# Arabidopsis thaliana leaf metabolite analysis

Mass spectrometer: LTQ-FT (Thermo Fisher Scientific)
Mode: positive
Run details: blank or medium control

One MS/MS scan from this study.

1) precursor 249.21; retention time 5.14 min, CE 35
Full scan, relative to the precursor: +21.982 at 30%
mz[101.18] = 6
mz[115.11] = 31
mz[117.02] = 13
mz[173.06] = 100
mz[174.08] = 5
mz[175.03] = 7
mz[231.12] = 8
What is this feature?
Ion formula probably C13H29O4+. This spectrum alone may not be enough to confirm it.
